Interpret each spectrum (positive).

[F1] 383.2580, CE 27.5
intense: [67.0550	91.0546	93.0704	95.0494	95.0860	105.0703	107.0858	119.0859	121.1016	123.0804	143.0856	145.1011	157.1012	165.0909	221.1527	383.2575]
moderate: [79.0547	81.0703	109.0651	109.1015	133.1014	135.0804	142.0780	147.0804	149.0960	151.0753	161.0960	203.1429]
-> Ion C25H35O3+, likely [M+H]+ of C25H34O3; structure open. Likely class: Prenol lipids.
Candidates for C25H34O3 [M+H]+, with the chance of each: 5,6-epoxy-3-hydroxy-5,6-dihydro-12'-apo-beta-caroten-12'-al, CC(C=O)=CC=CC=C(C)C=CC=C(C)C=CC12OC1(C)CC(O)CC2(C)C, p=25% | CC(C=O)=CC=CC=C(C)C=CC=C(C)C=C=C1C(C)(C)CC(O)CC1(C)O, p=4% | CC(C=CC=C(C)C=CC1=C(C)C(=O)C(O)CC1(C)C)=CC=CC=C(C)CO (in silico), p=3% | none of these, p=68%
Peak assignments: 383.2575 C25H35O3+ precursor | 203.1429 C14H19O+ | 165.0909 C10H13O2+ | 161.0960 C11H13O+ | 157.1012 C12H13+ | 151.0753 C9H11O2+ | 149.0960 C10H13O+ | 147.0804 C10H11O+ | 145.1011 C11H13+ | 143.0856 C11H11+ | 142.0780 C11H10+• | 135.0804 C9H11O+ | 133.1014 C10H13+ | 123.0804 C8H11O+ | 121.1016 C9H13+ | 119.0859 C9H11+ | 109.1015 C8H13+ | 109.0651 C7H9O+ | 107.0858 C8H11+ | 105.0703 C8H9+ | 95.0860 C7H11+ | 95.0494 C6H7O+ | 93.0704 C7H9+ | 91.0546 C7H7+ | 81.0703 C6H9+ | 79.0547 C6H7+ | 67.0550 C5H7+

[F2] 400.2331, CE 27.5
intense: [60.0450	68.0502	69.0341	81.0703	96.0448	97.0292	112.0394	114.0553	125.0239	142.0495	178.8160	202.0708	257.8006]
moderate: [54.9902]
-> Ion formula probably C20H34NO7+.
Peak assignments: 202.0708 C8H12NO5+ | 142.0495 C6H8NO3+ | 125.0239 C6H5O3+ | 114.0553 C5H8NO2+ | 112.0394 C5H6NO2+ | 97.0292 C5H5O2+ | 96.0448 C5H6NO+ | 81.0703 C6H9+ | 69.0341 C4H5O+ | 68.0502 C4H6N+ | 60.0450 C2H6NO+

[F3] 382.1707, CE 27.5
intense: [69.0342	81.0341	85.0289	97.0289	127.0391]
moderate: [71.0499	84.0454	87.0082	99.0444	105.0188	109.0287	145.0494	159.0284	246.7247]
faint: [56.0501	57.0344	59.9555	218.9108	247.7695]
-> Ion C15H28NO10+, likely [M+NH4]+ of C15H24O10; structure open.
Candidates for C15H24O10 [M+NH4]+, with the chance of each: CCCCCC(=O)OC1OC(COC(=O)CC(=O)O)C(O)C(O)C1O (in silico), p=20% | none of these, p=80%
Peak assignments: 159.0284 C6H7O5+ | 145.0494 C6H9O4+ | 127.0391 C6H7O3+ | 109.0287 C6H5O2+ | 105.0188 C3H5O4+ | 99.0444 C5H7O2+ | 97.0289 C5H5O2+ | 87.0082 C3H3O3+ | 85.0289 C4H5O2+ | 81.0341 C5H5O+ | 71.0499 C4H7O+ | 69.0342 C4H5O+ | 57.0344 C3H5O+

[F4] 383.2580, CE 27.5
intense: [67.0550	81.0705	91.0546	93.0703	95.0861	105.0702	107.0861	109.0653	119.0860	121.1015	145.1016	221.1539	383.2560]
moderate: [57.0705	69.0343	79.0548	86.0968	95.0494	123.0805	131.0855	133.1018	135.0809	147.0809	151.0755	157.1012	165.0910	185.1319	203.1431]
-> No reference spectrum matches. No formula scored well. By mass alone: 157.1012 C12H13+, 145.1016 C11H13+, 135.0809 C9H11O+, 133.1018 C10H13+, 131.0855 C10H11+, 123.0805 C8H11O+, 121.1015 C9H13+, 119.0860 C9H11+, 109.0653 C7H9O+, 107.0861 C8H11+, 105.0702 C8H9+, 95.0861 C7H11+, 95.0494 C6H7O+, 93.0703 C7H9+, 91.0546 C7H7+, 86.0968 C5H12N+, 81.0705 C6H9+, 79.0548 C6H7+. Often a marker: 91.0546 (benzyl or tropylium), 86.0968 (leucine or isoleucine immonium); isomers are possible.

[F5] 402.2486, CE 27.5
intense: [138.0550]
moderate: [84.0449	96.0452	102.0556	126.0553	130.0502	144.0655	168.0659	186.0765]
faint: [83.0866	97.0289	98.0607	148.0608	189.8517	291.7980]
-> Ion C20H36NO7+, likely [M+H]+ of C20H35NO7; structure open. Likely class: Organooxygen compounds.
Peak assignments: 186.0765 C8H12NO4+ | 168.0659 C8H10NO3+ | 148.0608 C5H10NO4+ | 144.0655 C6H10NO3+ | 138.0550 C7H8NO2+ | 130.0502 C5H8NO3+ | 126.0553 C6H8NO2+ | 102.0556 C4H8NO2+ | 98.0607 C5H8NO+ | 97.0289 C5H5O2+ | 96.0452 C5H6NO+ | 84.0449 C4H6NO+ | 83.0866 C6H11+

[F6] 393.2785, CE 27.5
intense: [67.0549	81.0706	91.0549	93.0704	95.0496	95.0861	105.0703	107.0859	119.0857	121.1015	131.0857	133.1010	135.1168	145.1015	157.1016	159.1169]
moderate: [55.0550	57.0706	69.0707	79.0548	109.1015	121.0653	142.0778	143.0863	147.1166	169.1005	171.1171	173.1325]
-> Ion C27H37O2+, likely [M+H]+ of C27H36O2; structure open.
Candidates for C27H36O2 [M+H]+, with the chance of each: 3-hydroxy-10'-apo-alpha-carotenal, CC(C=CC=O)=CC=CC=C(C)C=CC=C(C)C=CC1C(C)=CC(O)CC1(C)C, p=37% | none of these, p=63%
Peak assignments: 173.1325 C13H17+ | 171.1171 C13H15+ | 159.1169 C12H15+ | 157.1016 C12H13+ | 147.1166 C11H15+ | 145.1015 C11H13+ | 143.0863 C11H11+ | 142.0778 C11H10+• | 135.1168 C10H15+ | 133.1010 C10H13+ | 131.0857 C10H11+ | 121.1015 C9H13+ | 121.0653 C8H9O+ | 119.0857 C9H11+ | 109.1015 C8H13+ | 107.0859 C8H11+ | 105.0703 C8H9+ | 95.0861 C7H11+ | 95.0496 C6H7O+ | 93.0704 C7H9+ | 91.0549 C7H7+ | 81.0706 C6H9+ | 79.0548 C6H7+ | 69.0707 C5H9+ | 67.0549 C5H7+ | 57.0706 C4H9+ | 55.0550 C4H7+

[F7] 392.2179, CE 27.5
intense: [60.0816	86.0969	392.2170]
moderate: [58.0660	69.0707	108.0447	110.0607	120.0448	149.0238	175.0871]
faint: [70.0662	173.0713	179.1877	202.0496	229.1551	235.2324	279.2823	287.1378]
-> Ion formula probably C20H30N3O5+. This spectrum alone may not be enough to confirm it.
Peak assignments: 392.2170 C20H30N3O5+ precursor | 229.1551 C11H21N2O3+ | 202.0496 C11H8NO3+ | 175.0871 C10H11N2O+ | 173.0713 C10H9N2O+ | 149.0238 C8H5O3+ | 120.0448 C7H6NO+ | 110.0607 C6H8NO+ | 108.0447 C6H6NO+ | 86.0969 C5H12N+ | 70.0662 C4H8N+ | 69.0707 C5H9+ | 60.0816 C3H10N+ | 58.0660 C3H8N+

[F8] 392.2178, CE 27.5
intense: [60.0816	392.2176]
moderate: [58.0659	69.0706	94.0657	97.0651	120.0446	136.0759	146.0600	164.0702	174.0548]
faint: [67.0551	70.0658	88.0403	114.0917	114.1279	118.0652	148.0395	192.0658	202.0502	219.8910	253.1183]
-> Ion formula probably C20H30N3O5+.
Peak assignments: 392.2176 C20H30N3O5+ precursor | 192.0658 C10H10NO3+ | 174.0548 C10H8NO2+ | 164.0702 C9H10NO2+ | 148.0395 C8H6NO2+ | 146.0600 C9H8NO+ | 136.0759 C8H10NO+ | 120.0446 C7H6NO+ | 97.0651 C6H9O+ | 94.0657 C6H8N+ | 69.0706 C5H9+ | 60.0816 C3H10N+ | 58.0659 C3H8N+

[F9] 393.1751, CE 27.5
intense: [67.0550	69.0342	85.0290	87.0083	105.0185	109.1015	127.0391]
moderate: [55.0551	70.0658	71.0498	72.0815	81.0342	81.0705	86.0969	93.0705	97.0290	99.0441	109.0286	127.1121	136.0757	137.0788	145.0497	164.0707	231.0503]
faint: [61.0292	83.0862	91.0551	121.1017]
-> Ion C17H29O10+, likely [M+H]+ of C17H28O10; structure open.
Peak assignments: 231.0503 C9H11O7+ | 145.0497 C6H9O4+ | 127.1121 C8H15O+ | 127.0391 C6H7O3+ | 121.1017 C9H13+ | 109.1015 C8H13+ | 109.0286 C6H5O2+ | 105.0185 C3H5O4+ | 99.0441 C5H7O2+ | 97.0290 C5H5O2+ | 93.0705 C7H9+ | 91.0551 C7H7+ | 87.0083 C3H3O3+ | 85.0290 C4H5O2+ | 83.0862 C6H11+ | 81.0705 C6H9+ | 81.0342 C5H5O+ | 71.0498 C4H7O+ | 69.0342 C4H5O+ | 67.0550 C5H7+ | 61.0292 C2H5O2+ | 55.0551 C4H7+

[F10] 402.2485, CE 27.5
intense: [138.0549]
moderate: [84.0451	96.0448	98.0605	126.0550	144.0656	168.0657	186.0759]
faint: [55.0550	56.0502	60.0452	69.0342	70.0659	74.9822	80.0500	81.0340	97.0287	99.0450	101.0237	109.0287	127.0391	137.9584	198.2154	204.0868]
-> Ion C20H36NO7+, likely [M+H]+ of C20H35NO7; structure open. Likely class: Organooxygen compounds.
Peak assignments: 204.0868 C8H14NO5+ | 186.0759 C8H12NO4+ | 168.0657 C8H10NO3+ | 144.0656 C6H10NO3+ | 138.0549 C7H8NO2+ | 126.0550 C6H8NO2+ | 109.0287 C6H5O2+ | 98.0605 C5H8NO+ | 97.0287 C5H5O2+ | 96.0448 C5H6NO+ | 84.0451 C4H6NO+ | 69.0342 C4H5O+

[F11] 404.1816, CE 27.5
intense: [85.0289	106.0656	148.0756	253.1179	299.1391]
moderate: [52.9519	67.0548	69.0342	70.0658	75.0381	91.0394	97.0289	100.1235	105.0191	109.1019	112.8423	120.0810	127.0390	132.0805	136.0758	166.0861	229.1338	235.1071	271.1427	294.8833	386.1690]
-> Ion formula probably C20H26N3O6+.
Peak assignments: 299.1391 C17H19N2O3+ | 271.1427 C13H21NO5+• | 253.1179 C12H17N2O4+ | 229.1338 C14H17N2O+ | 166.0861 C9H12NO2+ | 148.0756 C9H10NO+ | 136.0758 C8H10NO+ | 132.0805 C9H10N+ | 127.0390 C6H7O3+ | 120.0810 C8H10N+ | 109.1019 C8H13+ | 106.0656 C7H8N+ | 105.0191 C3H5O4+ | 97.0289 C5H5O2+ | 91.0394 C3H7O3+ | 85.0289 C4H5O2+ | 70.0658 C4H8N+ | 69.0342 C4H5O+ | 67.0548 C5H7+

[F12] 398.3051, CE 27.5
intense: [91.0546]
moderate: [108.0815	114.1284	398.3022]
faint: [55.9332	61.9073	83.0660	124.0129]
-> Ion formula probably C26H40NO2+.
Candidates for C26H40NO2 [M]+, with the chance of each: CC1(C)C2CCC(C2)C1CC1OCC(C[N+]2(Cc3ccccc3)CCCCC2)O1, p=12% | none of these, p=88%
Peak assignments: 398.3022 C26H40NO2+ precursor | 114.1284 C7H16N+ | 108.0815 C7H10N+ | 91.0546 C7H7+

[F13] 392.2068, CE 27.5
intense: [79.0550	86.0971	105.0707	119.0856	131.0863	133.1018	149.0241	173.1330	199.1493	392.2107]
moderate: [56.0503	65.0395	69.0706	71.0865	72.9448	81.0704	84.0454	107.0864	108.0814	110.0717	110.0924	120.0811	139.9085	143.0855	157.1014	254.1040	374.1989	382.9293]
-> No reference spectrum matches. No formula scored well. By mass alone: 173.1330 C13H17+, 157.1014 C12H13+, 143.0855 C11H11+, 133.1018 C10H13+, 131.0863 C10H11+, 120.0811 C8H10N+, 119.0856 C9H11+, 110.0717 C5H8N3+, 108.0814 C7H10N+, 86.0971 C5H12N+, 81.0704 C6H9+. Often a marker: 120.0811 (phenylalanine immonium), 110.0717 (histidine immonium), 86.0971 (leucine or isoleucine immonium); isomers are possible.

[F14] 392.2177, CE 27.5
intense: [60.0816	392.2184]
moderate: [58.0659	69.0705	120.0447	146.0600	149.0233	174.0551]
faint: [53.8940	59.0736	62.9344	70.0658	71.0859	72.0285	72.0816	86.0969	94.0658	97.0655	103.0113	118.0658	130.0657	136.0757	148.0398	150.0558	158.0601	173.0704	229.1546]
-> Ion formula probably C20H30N3O5+.
Peak assignments: 392.2184 C20H30N3O5+ precursor | 229.1546 C11H21N2O3+ | 174.0551 C10H8NO2+ | 149.0233 C8H5O3+ | 148.0398 C8H6NO2+ | 146.0600 C9H8NO+ | 136.0757 C8H10NO+ | 120.0447 C7H6NO+ | 94.0658 C6H8N+ | 69.0705 C5H9+ | 60.0816 C3H10N+ | 58.0659 C3H8N+

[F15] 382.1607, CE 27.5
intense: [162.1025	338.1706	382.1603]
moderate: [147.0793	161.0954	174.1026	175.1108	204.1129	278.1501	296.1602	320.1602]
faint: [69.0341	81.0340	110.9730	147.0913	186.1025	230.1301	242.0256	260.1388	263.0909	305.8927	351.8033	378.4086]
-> Ion C17H24N3O7+, likely [M+H]+ of C17H23N3O7; structure open.
Peak assignments: 382.1603 C17H24N3O7+ precursor | 320.1602 C16H22N3O4+ (CH2O3 lost) | 296.1602 C14H22N3O4+ (C3H2O3 lost) | 278.1501 C14H20N3O3+ | 230.1301 C13H16N3O+ | 204.1129 C11H14N3O+ | 186.1025 C11H12N3+ | 175.1108 C10H13N3+• | 174.1026 C10H12N3+ | 162.1025 C9H12N3+ | 147.0913 C9H11N2+ | 81.0340 C5H5O+ | 69.0341 C4H5O+

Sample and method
Organism listed for the study: Physcomitrium patens
Instrument: Q Exactive
Study: Reference metabolome of Physcomitrium patens, several tissues, redundant spectra removed
